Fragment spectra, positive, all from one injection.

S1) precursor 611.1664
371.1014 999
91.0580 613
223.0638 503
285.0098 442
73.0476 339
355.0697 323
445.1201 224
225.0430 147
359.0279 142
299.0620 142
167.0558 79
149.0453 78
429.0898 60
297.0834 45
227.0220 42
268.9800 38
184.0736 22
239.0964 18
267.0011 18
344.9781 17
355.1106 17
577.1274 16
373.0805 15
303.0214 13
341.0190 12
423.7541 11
Likely siloxane background ion. tR 13.7 min.

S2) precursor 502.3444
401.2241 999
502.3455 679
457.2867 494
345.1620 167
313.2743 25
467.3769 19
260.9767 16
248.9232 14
Tentative formulas, best first: C30H49NO3P+, score 0.17. tR 13.6 min.

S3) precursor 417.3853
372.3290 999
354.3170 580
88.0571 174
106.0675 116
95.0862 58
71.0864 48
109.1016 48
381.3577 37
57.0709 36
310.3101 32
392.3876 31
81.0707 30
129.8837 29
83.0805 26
Precursor loses C2H7N to 372.3290. Small ions: 95.0862 C7H11+. Tentative formulas, best first: C27H49N2O+, score 0.47. tR 13.7 min.

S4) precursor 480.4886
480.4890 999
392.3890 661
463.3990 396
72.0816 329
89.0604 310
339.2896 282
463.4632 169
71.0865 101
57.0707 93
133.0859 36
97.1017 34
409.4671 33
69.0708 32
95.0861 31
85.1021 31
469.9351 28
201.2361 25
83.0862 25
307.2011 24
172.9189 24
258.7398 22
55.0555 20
Precursor loses NH3 to 463.4632. Small ions: 97.1017 C7H13+, 89.0604 C4H9O2+, 72.0816 C4H10N+, 71.0865 C5H11+, 57.0707 C4H9+. Commonly read as 89.0604 (polyethylene glycol unit), though other structures fit. tR 13.7 min.

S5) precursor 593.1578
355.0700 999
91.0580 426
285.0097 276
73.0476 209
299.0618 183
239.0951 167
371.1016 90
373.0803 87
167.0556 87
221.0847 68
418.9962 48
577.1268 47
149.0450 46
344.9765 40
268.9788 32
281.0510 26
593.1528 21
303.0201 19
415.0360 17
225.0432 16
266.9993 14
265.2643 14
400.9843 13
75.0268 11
Likely siloxane background ion. tR 13.7 min.

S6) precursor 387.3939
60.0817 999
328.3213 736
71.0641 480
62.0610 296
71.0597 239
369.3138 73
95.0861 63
Precursor loses C3H9N to 328.3213. Small ions: 95.0861 C7H11+, 60.0817 C3H10N+. tR 13.7 min.

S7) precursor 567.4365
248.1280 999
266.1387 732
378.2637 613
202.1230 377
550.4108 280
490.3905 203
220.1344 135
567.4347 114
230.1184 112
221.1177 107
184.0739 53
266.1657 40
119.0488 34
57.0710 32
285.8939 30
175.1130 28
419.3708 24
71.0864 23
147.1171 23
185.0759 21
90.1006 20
Tentative composition C32H59N2O6+. tR 13.7 min.
Annotated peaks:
  567.4347 = precursor
  550.4108 = C32H56NO6+ loss of NH3
  490.3905 = C30H52NO4+ loss of C2H7NO2
  266.1387 = C14H20NO4+
  230.1184 = C14H16NO2+
  221.1177 = C13H17O3+
  220.1344 = C13H18NO2+
  202.1230 = C13H16NO+

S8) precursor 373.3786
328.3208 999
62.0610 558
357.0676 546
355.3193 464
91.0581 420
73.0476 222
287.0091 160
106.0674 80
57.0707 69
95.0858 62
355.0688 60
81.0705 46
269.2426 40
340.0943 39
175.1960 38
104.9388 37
Small ions: 95.0858 C7H11+, 62.0610 C2H8NO+, 57.0707 C4H9+. tR 13.7 min.

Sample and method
Source: Mus musculus
Acquired on: Q Exactive
Sample: material: whole brain; extract: chloroform lipid extract, 3x diluted; method: reverse phase LC, Q Exactive, positive mode; genotype: wild type
Title: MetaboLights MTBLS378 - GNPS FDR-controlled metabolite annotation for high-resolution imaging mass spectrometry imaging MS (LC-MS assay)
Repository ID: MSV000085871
